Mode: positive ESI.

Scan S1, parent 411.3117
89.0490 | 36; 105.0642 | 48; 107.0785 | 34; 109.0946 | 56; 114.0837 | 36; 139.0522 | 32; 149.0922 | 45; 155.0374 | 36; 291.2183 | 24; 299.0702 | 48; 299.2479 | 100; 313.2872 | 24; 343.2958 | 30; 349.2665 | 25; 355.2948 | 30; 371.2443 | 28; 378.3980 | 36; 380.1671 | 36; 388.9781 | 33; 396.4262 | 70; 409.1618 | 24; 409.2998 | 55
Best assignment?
Tentative composition C24H43O5+. This ion alone may not settle the call. Much of the strong signal is not assigned to this ion. Retention time: 27.2 min.

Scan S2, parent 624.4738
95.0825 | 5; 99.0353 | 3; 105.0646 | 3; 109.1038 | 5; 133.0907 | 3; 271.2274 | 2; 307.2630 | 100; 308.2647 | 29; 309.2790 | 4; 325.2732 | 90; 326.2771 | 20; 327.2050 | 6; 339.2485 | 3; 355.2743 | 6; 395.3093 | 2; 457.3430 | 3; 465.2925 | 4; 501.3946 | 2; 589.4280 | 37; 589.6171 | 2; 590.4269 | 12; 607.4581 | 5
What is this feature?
Tentative formulas, best first: C38H62N3O4+, score 0.12. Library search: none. Retention time: 27.2 min.

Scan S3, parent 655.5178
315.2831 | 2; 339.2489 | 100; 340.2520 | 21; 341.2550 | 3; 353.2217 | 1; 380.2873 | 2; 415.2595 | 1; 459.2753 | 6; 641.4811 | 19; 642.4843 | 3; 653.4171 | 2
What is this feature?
Tentative composition C36H72NaO8+. Estimated probability 0.86. Retention time: 27.3 min.
Ranked candidates for C18H36O4 [2M+Na]+: 9,10-Dihydroxystearic acid, CCCCCCCCC(O)C(O)CCCCCCCC(=O)O 23% | none of these 77%

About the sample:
Source: Bacteria (unidentified marine isolate)
Mass spectrometer: micrOTOF-Q II
This injection: insecticidal activity class: B; extract: ethyl acetate; medium: A1 liquid medium; material: bacterial culture extract; method: C18 reverse phase, ESI positive, micrOTOF-Q II
Title: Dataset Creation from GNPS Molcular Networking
